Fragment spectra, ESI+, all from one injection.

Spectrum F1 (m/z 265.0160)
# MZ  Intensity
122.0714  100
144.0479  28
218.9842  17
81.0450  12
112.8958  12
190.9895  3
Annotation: Ranked ion formulas (unconfirmed): C7H10ClN4O3S+, score 0.10. RT 59 s.

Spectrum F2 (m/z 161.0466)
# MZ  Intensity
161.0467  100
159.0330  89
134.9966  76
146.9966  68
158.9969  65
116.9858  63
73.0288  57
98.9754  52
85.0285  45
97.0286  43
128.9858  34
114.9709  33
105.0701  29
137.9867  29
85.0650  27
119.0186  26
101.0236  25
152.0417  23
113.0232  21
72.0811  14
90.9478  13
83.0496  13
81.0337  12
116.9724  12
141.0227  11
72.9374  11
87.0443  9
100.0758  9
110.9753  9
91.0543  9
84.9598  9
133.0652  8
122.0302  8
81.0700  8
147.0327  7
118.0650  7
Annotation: Small ions: 101.0236 C4H5O3+, 100.0758 C5H10NO+, 97.0286 C5H5O2+, 91.0543 C7H7+, 87.0443 C4H7O2+, 85.0650 C5H9O+, 85.0285 C4H5O2+, 83.0496 C5H7O+, 81.0700 C6H9+, 81.0337 C5H5O+, 73.0288 C3H5O2+, 72.0811 C4H10N+. RT 290 s.

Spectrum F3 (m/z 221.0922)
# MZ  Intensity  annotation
175.0867  100  C10H11N2O+ (loss of CH2O2)
158.0602  71  C10H8NO+ (loss of CH5NO2)
130.0652  44  C9H8N+ (loss of C2H5NO3)
132.0444  23  C8H6NO+ (loss of C3H7NO2)
157.0762  20  C10H9N2+ (loss of CH2O2 + H2O)
221.0924  20  precursor
175.1162  6
84.0445  5  C4H6NO+ (loss of C7H7NO2)
157.1050  5
185.1002  4
204.0656  4  C11H10NO3+ (loss of NH3)
85.0478  4
203.0817  4
94.0651  3
111.0999  3
139.0951  3
148.0757  3
203.1107  3
186.0551  3
129.0182  2
101.0234  2
176.0706  2
Annotation: Tentatively Oxindolylalanine, NC(CC1C(=O)Nc2ccccc21)C(=O)O (C11H12N2O3, [M+H]+). RT 109 s.
Chance of each structure for C11H12N2O3 [M+H]+: 63% Oxindolylalanine, NC(CC1C(=O)Nc2ccccc21)C(=O)O; 4% O=C(O)C1CC2c3ccccc3NOC2N1; 4% 2-(3-amino-2-oxo-3,4-dihydro-1H-quinolin-4-yl)acetic acid, NC1C(=O)Nc2ccccc2C1CC(=O)O; 3% O=C(O)C1CC2(O)c3ccccc3NC2N1; 26% something else

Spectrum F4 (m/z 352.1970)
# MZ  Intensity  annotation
144.1021  100  C7H14NO2+
190.1076  71  C8H16NO4+ (loss of C7H14O4)
102.0914  35  C5H12NO+
85.0649  30  C5H9O+
84.0811  19  C5H10N+
148.0969  14  C6H14NO3+
85.0286  4
352.2011  4
216.9955  4
130.1579  3
107.9656  3
304.3533  3
213.1479  3
125.0284  3
107.0135  3
84.0136  3
Annotation: Best ion formula, uncertain: C15H30NO8+. RT 411 s.

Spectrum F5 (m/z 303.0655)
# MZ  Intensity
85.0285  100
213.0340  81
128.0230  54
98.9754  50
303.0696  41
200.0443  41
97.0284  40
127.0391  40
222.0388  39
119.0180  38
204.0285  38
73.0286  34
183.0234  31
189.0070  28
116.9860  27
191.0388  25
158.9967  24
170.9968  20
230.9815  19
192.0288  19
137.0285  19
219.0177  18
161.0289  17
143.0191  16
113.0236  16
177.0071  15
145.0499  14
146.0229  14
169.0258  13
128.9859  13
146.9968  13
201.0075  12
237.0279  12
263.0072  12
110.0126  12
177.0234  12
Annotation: Small ions: 145.0499 C6H9O4+, 127.0391 C6H7O3+, 113.0236 C5H5O3+, 97.0284 C5H5O2+, 85.0285 C4H5O2+, 73.0286 C3H5O2+. RT 84 s.

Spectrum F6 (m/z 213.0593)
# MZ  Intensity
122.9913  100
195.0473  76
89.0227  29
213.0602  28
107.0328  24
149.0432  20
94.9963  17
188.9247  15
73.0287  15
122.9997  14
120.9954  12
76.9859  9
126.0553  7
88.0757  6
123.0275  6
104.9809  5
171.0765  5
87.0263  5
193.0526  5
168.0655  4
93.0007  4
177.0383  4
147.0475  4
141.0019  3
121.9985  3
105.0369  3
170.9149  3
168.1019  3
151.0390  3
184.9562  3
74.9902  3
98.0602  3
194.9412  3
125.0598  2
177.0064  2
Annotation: Best ion formula, uncertain: C7H15O5S+. The selected precursor is its M+2 isotope peak. RT 285 s.

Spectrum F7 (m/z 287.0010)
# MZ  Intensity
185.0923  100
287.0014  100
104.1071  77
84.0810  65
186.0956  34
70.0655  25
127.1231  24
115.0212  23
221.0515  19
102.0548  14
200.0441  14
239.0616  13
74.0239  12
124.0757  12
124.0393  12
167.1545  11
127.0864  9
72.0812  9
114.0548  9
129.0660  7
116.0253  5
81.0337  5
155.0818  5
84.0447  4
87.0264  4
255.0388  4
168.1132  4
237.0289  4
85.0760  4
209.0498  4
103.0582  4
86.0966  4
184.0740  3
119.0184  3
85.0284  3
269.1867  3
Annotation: Small ions: 84.0810 C5H10N+, 74.0239 C2H4NO2+, 72.0812 C4H10N+, 70.0655 C4H8N+. Possible markers: 84.0810 (lysine or pipecolate immonium), 70.0655 (proline immonium). RT 65 s.

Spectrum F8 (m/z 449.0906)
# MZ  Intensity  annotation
449.0905  100  precursor
243.0479  25  C8H12NaO7+
229.0323  17  C7H10NaO7+
389.0695  13  C13H18NaO12+ (loss of C2H4O2)
375.0534  9  C12H16NaO12+ (loss of C3H6O2)
287.1094  3  C11H20NaO7+ (loss of C4H2O7)
431.0763  3
82.0459  2
73.0087  2
Annotation: Best ion formula, uncertain: C15H22NaO14+. RT 368 s.

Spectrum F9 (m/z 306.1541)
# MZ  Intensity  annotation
306.1541  100  precursor
84.0809  64  C5H10N+
129.0547  39  C6H9O3+ (loss of C6H12N5Na)
132.0843  25
99.0441  16  C5H7O2+
113.0235  10  C5H5O3+ (loss of C7H16N5Na)
247.0813  9  C9H12N4NaO3+ (loss of C3H9N)
183.0288  9
232.1181  7  C11H17N2NaO2+•
73.0287  7  C3H5O2+
159.0655  6
144.1021  6  C7H14NO2+ (loss of C5H7N4NaO)
85.0285  6  C4H5O2+
229.0705  5
227.9718  5
104.1071  4  C5H14NO+
101.0598  3  C5H9O2+
131.0340  3
288.1432  3  C12H19N5NaO2+ (loss of H2O)
86.0966  2
93.0700  2
122.0271  2
88.0394  2
144.0397  2
141.0546  2
173.1284  2
83.0492  2
121.0647  2
89.0233  2
101.0234  2
70.0654  2
84.0444  2
288.1055  2
74.0604  2
173.0446  1
102.0550  1
Annotation: Best ion formula, uncertain: C12H21N5NaO3+. This spectrum alone may not be enough to confirm it. RT 74 s.

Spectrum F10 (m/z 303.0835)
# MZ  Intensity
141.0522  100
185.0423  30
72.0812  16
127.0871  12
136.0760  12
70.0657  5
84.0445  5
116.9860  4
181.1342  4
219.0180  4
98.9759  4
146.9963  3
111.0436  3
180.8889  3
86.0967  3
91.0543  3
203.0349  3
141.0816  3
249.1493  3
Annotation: Ranked ion formulas (unconfirmed): C12H11N6O4+, score 0.34. Small ions: 127.0871 C6H11N2O+, 72.0812 C4H10N+. RT 216 s.

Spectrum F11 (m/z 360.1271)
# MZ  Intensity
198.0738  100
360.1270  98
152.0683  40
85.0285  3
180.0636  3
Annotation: Ranked ion formulas (unconfirmed): C13H23NNaO9+, score 0.12. Losses from the precursor: C6H10O5 to 198.0738. RT 236 s.

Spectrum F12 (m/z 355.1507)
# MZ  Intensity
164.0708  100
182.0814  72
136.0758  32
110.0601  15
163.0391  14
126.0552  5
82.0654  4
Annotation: Ranked ion formulas (unconfirmed): C16H23N2O7+, score 0.50. Small ions: 136.0758 C8H10NO+, 126.0552 C6H8NO2+, 110.0601 C6H8NO+. Possible markers: 136.0758 (tyrosine immonium). RT 401 s.

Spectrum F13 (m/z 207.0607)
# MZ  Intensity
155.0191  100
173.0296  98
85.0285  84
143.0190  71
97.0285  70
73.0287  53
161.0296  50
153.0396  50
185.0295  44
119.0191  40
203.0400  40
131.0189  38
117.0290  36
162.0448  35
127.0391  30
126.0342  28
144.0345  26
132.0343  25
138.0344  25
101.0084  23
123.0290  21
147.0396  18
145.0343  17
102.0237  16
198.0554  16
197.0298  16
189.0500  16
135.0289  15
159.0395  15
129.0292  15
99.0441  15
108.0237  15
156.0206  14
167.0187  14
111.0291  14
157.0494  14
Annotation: Losses from the precursor: H2O to 189.0500, C2H4O2 to 147.0396. Small ions: 73.0287 C3H5O2+. RT 68 s.

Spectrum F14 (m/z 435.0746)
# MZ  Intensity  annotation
435.0745  100  precursor
229.0322  24  C7H10NaO7+
375.0536  22  C12H16NaO12+ (loss of C2H4O2)
148.1120  8
417.0636  4  C14H18NaO13+ (loss of H2O)
285.0584  4  C10H14NaO8+ (loss of C4H6O6)
212.0293  1
149.1163  1
315.0302  1
345.4170  1
258.8867  1
146.9961  1
86.0967  1
389.0864  1
356.1443  1
406.9202  1
Annotation: Best ion formula, uncertain: C14H20NaO14+. RT 139 s.

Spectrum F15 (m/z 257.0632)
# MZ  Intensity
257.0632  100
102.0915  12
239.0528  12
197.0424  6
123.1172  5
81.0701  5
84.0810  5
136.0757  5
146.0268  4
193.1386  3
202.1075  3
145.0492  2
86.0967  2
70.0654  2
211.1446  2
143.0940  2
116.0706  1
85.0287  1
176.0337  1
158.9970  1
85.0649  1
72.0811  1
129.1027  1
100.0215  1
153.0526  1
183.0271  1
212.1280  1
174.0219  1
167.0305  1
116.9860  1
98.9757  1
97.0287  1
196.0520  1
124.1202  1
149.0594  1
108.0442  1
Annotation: Losses from the precursor: H2O to 239.0528, C2H4O2 to 197.0424. Small ions: 136.0757 C8H10NO+, 97.0287 C5H5O2+, 85.0649 C5H9O+, 85.0287 C4H5O2+, 70.0654 C4H8N+. Possible markers: 136.0757 (tyrosine immonium), 70.0654 (proline immonium). RT 452 s.

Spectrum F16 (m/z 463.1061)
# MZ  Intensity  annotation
463.1058  100  precursor
243.0476  36  C8H12NaO7+
389.0693  20  C13H18NaO12+ (loss of C3H6O2)
299.0732  4  C11H16NaO8+ (loss of C5H8O6)
226.0452  2
225.0376  2  C8H10NaO6+
445.0966  2  C16H22NaO13+ (loss of H2O)
403.0838  1
373.0753  1
227.0527  1
327.0311  1
72.0812  1
141.0156  1
195.0267  1
Annotation: Best ion formula, uncertain: C16H24NaO14+. RT 181 s.

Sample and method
Species: Solanum lycopersicum
MS platform: Q Exactive
Material: Seedling
Extract: methanol-water (1:1)
Time: 2 days post planting
Method: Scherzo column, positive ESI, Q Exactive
Study: Tomato Endophyte Positive Mode
MassIVE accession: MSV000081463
